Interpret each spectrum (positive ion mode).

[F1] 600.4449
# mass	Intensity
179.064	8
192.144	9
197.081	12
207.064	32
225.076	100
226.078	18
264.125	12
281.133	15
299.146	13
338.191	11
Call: C33H62NO8+; most likely C33H58O8 as [M+NH4]+. No structure assigned. A better scan would help confirm this. Elutes at 9.6 min.
Annotated peaks: 299.146 C15H23O6+; 225.076 C11H13O5+; 207.064 C11H11O4+; 197.081 C10H13O4+

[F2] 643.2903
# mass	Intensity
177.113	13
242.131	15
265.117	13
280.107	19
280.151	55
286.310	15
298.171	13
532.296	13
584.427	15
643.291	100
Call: Tentative composition C33H50NaO7P2+. Another ion of the same compound would help confirm this. Elutes at 9.1 min.

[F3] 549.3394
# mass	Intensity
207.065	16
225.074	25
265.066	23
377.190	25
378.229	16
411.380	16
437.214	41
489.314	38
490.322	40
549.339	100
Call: Tentative composition C29H50NaO8+. A better scan would help confirm this. Elutes at 8.5 min.
Annotated peaks: 549.339 C29H50NaO8+ precursor; 490.322 C27H47NaO6+•; 489.314 C27H46NaO6+ loss of C2H4O2; 437.214 C21H34NaO8+ loss of C8H16; 377.190 C19H30NaO6+ loss of C10H20O2; 265.066 C11H14NaO6+; 207.065 C11H11O4+

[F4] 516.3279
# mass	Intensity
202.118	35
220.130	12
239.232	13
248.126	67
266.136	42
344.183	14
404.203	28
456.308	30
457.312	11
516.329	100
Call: C28H47NNaO6+; most likely C28H47NO6 as [M+Na]+. No structure assigned. Elutes at 8.5 min.
Annotated peaks: 516.329 C28H47NNaO6+ precursor; 456.308 C26H43NNaO4+ loss of C2H4O2; 404.203 C20H31NNaO6+ loss of C8H16; 344.183 C18H27NNaO4+ loss of C10H20O2; 220.130 C11H19NNaO2+; 202.118 C11H17NNaO+

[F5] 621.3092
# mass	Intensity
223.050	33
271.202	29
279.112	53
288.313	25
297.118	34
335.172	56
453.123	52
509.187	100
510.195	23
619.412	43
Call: Tentative composition C33H51O7P2+. A better scan would help confirm this. Elutes at 9.3 min.

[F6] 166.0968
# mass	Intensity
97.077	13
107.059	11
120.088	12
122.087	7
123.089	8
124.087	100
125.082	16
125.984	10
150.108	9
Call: C8H12N3O+; most likely C8H11N3O as [M+H]+. No structure assigned. Elutes at 9.6 min.
Possible structures for C8H11N3O [M+H]+ (probability): CC(=O)Nc1nc(N)ccc1C (in silico), p=0.08; CC(=O)Nc1cc(C)cc(N)n1 (in silico), p=0.05; CC(=O)Nc1ccc(C)c(N)n1 (in silico), p=0.04; not listed, p=0.83
Annotated peaks: 124.087 C6H10N3+ loss of C2H2O; 107.059 C6H7N2+ loss of C2H5NO; 97.077 C5H9N2+ loss of C3H3NO

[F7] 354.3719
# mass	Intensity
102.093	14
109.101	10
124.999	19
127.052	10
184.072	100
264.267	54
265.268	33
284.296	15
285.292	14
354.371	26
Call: Small ions: 109.101 C8H13+. No confident formula. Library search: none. Elutes at 9.6 min.

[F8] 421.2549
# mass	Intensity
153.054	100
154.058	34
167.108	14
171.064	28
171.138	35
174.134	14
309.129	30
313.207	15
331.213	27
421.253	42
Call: Tentative composition C24H37O6+. A better scan would help confirm this. Elutes at 8.1 min.

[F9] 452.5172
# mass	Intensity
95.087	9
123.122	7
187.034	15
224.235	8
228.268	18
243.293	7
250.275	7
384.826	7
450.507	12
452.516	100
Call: Tentative composition C31H66N+. Elutes at 10.2 min.

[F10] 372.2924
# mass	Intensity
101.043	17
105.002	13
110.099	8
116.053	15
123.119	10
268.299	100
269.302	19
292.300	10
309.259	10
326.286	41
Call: C21H42NO2S+; most likely C21H41NO2S as [M+H]+. No structure assigned. Elutes at 8.1 min.
Possible structures for C21H41NO2S [M+H]+ (probability): CCCCCCCCCCCCCCCCCC1NC(C(=O)O)CS1 (in silico), p=0.22; not listed, p=0.78
Annotated peaks: 326.286 C20H40NS+ loss of CH2O2; 309.259 C20H37S+ loss of CH5NO2; 292.300 C20H38N+ loss of CH4O2S; 268.299 C18H38N+ loss of C3H4O2S; 116.053 C5H10NS+

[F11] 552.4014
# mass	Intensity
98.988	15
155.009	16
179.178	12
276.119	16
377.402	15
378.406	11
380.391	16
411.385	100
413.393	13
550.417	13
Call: Tentative composition C28H59NO7P+. A better scan would help confirm this. Elutes at 8.8 min.

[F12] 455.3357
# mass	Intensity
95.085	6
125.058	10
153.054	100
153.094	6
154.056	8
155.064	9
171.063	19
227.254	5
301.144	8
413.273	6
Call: Tentatively CN(C)CCNC(=O)C(C)(C)NC(=O)c1cc2c(n(CC3CCCCC3)c1=O)CCCCCC2 or a related isomer (C27H44N4O3, [M+H-H2O]+). Elutes at 9.1 min.
Possible structures for C27H44N4O3 [M+H-H2O]+ (probability): CN(C)CCNC(=O)C(C)(C)NC(=O)c1cc2c(n(CC3CCCCC3)c1=O)CCCCCC2, p=0.43; not listed, p=0.57
Annotated peaks: 153.054 C6H7N3O2+•; 125.058 C5H7N3O+•; 95.085 C7H11+

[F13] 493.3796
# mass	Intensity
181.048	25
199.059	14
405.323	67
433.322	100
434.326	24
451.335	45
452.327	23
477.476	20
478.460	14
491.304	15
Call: Losses from the precursor: C3H6 to 451.335. No confident formula. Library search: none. Elutes at 9.7 min.

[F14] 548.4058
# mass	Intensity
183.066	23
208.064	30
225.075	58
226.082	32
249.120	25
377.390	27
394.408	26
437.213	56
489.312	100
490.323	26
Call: Tentative composition C29H59NO6P+. A better scan would help confirm this. Elutes at 8.9 min.

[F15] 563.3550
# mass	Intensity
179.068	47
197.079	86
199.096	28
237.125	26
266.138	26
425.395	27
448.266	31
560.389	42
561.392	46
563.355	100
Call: Tentative composition C30H52NaO8+. A better scan would help confirm this. Elutes at 9.1 min.

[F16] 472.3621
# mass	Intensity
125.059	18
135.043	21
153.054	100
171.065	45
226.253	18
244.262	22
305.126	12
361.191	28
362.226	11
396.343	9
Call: Tentative composition C26H50NO6+. A better scan would help confirm this. Elutes at 9.2 min.
Annotated peaks: 396.343 C24H46NO3+ loss of C2H4O3; 244.262 C15H34NO+; 226.253 C15H32N+; 171.065 C8H11O4+; 153.054 C8H9O3+; 135.043 C8H7O2+; 125.059 C7H9O2+

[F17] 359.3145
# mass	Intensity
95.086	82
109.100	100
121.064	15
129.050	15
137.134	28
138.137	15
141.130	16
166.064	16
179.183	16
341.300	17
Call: C21H43O4+; most likely C21H42O4 as [M+H]+. No structure assigned. Elutes at 8.7 min.

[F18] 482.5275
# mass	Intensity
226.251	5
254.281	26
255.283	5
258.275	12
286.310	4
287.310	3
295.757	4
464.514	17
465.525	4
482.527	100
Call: Tentative composition C32H68NO+. A better scan would help confirm this. Elutes at 9.5 min.

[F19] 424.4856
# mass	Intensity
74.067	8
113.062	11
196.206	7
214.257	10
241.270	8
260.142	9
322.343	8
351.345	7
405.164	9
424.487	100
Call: Tentative composition C29H62N+. A better scan would help confirm this. Elutes at 9.7 min.

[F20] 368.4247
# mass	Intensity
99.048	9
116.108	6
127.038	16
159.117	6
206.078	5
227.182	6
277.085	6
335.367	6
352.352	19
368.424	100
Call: Tentative composition C25H54N+. A better scan would help confirm this. Elutes at 9.0 min.

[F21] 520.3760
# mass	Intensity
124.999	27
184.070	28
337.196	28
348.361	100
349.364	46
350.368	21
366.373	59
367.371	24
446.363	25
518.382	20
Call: Tentative composition C27H55NO6P+. A better scan would help confirm this. Elutes at 8.1 min.

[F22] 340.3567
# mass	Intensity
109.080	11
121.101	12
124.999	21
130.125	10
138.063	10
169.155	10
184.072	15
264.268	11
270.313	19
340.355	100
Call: Small ions: 121.101 C9H13+. No confident formula. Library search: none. Elutes at 9.7 min.

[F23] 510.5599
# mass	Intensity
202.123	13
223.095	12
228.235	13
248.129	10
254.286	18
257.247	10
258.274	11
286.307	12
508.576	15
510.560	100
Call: Tentative composition C34H72NO+. A better scan would help confirm this. Elutes at 8.0 min.

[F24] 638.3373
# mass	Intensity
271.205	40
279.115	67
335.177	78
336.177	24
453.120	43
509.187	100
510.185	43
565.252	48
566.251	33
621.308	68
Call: No confident formula. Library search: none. Elutes at 9.3 min.

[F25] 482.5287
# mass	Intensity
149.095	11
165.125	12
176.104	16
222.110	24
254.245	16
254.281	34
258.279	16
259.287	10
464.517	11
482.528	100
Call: Losses from the precursor: H2O to 464.517. No confident formula. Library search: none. Elutes at 9.2 min.

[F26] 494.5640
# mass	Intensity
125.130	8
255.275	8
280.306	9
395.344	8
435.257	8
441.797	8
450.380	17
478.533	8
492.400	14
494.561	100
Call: Tentative composition C34H72N+. A better scan would help confirm this. Elutes at 8.9 min.

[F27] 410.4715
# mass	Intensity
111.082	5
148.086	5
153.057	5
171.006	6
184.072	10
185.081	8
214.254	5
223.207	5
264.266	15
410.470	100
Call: No confident formula. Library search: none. Elutes at 9.2 min.

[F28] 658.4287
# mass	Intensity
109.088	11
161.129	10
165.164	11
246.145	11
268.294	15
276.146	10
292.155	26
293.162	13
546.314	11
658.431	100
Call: Small ions: 165.164 C12H21+. No confident formula. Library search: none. Elutes at 9.4 min.

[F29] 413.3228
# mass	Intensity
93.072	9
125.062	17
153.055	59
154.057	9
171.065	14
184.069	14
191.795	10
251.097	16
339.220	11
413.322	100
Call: No confident formula. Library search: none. Elutes at 8.1 min.

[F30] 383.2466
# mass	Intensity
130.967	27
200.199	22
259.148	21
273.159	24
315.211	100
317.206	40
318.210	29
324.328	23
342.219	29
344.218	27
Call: Tentative composition C27H31N2+. Much of the strong signal is not assigned to this ion. Elutes at 10.0 min.

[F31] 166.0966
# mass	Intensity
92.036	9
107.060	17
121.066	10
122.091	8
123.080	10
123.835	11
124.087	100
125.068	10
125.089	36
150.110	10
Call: C8H12N3O+; most likely C8H11N3O as [M+H]+. No structure assigned. A better scan would help confirm this. Elutes at 10.1 min.
Annotated peaks: 124.087 C6H10N3+ loss of C2H2O; 107.060 C6H7N2+ loss of C2H5NO

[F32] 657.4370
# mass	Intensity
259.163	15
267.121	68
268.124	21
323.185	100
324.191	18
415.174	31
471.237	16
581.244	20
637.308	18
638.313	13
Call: Tentative composition C39H61O8+. A better scan would help confirm this. Elutes at 8.2 min.
Possible structures for C39H60O8 [M+H]+ (probability): CC(C)(C)c1cc(CCC(=O)OCC(CO)(CO)COC(=O)CCc2cc(C(C)(C)C)c(O)c(C(C)(C)C)c2)cc(C(C)(C)C)c1O, p=0.39; CC(C)(C)c1cc(CCC(=O)OCC(C)(COC(=O)CCc2cc(C(C)(C)C)c(O)c(C(C)(C)C)c2)C(O)O)cc(C(C)(C)C)c1O, p=0.04; not listed, p=0.57
Annotated peaks: 471.237 C27H35O7+ loss of C12H26O; 415.174 C23H27O7+; 323.185 C18H27O5+; 267.121 C14H19O5+

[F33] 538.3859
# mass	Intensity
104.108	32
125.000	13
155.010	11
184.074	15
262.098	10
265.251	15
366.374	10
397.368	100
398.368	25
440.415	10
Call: Tentative composition C27H57NO7P+. Elutes at 8.3 min.
Annotated peaks: 397.368 C25H49O3+ loss of C2H8NO4P; 265.251 C18H33O+; 155.010 C3H8O5P+; 125.000 C2H6O4P+; 104.108 C5H14NO+

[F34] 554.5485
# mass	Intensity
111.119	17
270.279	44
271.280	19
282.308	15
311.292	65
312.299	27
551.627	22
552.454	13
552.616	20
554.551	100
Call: Ranked ion formulas (unconfirmed): C35H72NO3+, score 0.38. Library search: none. Elutes at 10.1 min.

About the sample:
Sample origin: Homo sapiens
Mass spectrometer: maXis
Study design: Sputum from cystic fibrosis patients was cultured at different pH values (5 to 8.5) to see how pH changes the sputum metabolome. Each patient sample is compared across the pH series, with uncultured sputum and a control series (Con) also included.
Material: cystic fibrosis sputum
Treatment: culture in medium at set pH
Clinical group: cystic fibrosis
Dose: pH 5.5
Project: WinCF pH Experiment Dec 2015
Keywords: Cystic Fibrosis
Accession: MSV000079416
